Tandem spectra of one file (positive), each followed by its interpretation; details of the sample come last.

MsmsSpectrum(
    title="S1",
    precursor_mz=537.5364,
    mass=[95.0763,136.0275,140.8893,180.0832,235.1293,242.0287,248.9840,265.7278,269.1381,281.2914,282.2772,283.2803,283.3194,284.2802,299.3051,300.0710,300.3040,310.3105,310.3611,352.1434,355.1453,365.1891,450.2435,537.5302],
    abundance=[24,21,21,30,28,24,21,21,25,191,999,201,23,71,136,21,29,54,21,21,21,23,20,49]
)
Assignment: Likely formula C34H68N2O2 ([M+H]+, ion C34H69N2O2+). A better scan would help confirm this. (p = 0.77). Elutes at 12.2 min.
Structure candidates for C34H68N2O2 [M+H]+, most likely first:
N-[2-(hexadecanoylamino)ethyl]hexadecanamide, CCCCCCCCCCCCCCCC(=O)NCCNC(=O)CCCCCCCCCCCCCCC, p=0.27
2-hexyl-N-[2-(2-hexyldecanoylamino)ethyl]decanamide, CCCCCCCCC(CCCCCC)C(=O)NCCNC(=O)C(CCCCCC)CCCCCCCC, p=0.03
not listed, p=0.70

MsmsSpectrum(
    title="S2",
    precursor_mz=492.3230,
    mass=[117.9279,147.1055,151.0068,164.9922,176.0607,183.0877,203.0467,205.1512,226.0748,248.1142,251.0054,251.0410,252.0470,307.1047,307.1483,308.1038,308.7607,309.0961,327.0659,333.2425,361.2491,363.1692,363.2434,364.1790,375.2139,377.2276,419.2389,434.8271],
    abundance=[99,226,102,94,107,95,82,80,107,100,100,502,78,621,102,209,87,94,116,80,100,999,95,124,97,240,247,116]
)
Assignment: Tentative composition C30H42N3O3+. A better scan would help confirm this. (p = 0.76). Elutes at 8.2 min.

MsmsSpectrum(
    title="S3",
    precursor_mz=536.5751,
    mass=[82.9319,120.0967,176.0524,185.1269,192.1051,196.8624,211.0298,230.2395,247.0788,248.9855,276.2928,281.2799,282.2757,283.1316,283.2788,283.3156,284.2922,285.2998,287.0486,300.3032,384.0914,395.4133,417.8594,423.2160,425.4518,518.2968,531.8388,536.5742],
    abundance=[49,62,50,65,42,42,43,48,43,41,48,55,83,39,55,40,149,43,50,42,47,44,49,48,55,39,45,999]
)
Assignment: Tentative composition C36H74NO+. Elutes at 10.3 min.

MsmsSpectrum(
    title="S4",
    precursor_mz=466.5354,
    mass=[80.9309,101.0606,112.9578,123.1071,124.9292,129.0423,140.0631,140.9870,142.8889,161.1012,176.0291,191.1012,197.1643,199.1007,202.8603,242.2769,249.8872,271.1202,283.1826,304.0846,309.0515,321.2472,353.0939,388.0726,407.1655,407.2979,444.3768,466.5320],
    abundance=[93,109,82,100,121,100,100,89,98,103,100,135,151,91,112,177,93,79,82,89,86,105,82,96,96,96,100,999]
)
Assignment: Tentative composition C32H68N+. A better scan would help confirm this. Much of the strong signal is not assigned to this ion. Elutes at 9.3 min.

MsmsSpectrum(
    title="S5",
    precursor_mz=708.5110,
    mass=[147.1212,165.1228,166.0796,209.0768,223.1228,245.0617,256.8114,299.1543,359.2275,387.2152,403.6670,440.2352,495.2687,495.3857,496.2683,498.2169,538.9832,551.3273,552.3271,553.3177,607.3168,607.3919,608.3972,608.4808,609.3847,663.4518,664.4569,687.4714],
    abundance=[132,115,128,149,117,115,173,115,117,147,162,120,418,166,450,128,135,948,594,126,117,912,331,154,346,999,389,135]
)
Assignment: Precursor loses C2H7N to 663.4518. Low-mass fragments fit 165.1228 C6H17N2O3+. No confident formula. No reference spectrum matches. Elutes at 11.1 min.

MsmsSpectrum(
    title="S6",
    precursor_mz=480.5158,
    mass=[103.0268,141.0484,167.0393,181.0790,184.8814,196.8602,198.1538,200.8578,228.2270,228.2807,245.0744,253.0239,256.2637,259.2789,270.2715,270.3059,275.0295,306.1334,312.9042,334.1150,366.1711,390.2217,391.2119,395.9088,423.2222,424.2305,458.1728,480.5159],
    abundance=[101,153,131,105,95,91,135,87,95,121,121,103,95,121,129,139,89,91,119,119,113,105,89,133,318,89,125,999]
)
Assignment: Tentative composition C32H66NO+. A better scan would help confirm this. Much of the strong signal is not assigned to this ion. Elutes at 9.6 min.

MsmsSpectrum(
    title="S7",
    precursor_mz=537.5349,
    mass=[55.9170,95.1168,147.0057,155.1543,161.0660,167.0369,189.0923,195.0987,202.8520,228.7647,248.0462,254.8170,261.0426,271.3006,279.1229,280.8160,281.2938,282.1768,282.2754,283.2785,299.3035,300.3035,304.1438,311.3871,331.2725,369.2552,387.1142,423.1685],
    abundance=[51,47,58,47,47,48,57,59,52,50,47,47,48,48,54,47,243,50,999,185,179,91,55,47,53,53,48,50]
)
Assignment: Assigned ions: 299.3035 C18H39N2O+, 281.2938 C18H37N2+, 271.3006 C18H39O+, 155.1543 C9H19N2+. Likely formula C34H68N2O2 ([M+H]+, ion C34H69N2O2+). Much of the strong signal is not assigned to this ion. Elutes at 12.2 min.

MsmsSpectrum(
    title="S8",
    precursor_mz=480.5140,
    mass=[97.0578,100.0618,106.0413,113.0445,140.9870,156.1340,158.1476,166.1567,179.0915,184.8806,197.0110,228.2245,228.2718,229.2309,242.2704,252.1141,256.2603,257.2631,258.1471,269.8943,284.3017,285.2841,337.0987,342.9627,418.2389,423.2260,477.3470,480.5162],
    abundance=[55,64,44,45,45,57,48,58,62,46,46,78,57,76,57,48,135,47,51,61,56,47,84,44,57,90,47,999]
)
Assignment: Tentative composition C32H66NO+. A better scan would help confirm this. Elutes at 9.7 min.

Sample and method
Source: Porites
Acquired on: maXis
Study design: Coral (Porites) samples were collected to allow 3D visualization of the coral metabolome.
This injection: material: coral tissue
Dataset: 3D Coral Metabolomics
Accession: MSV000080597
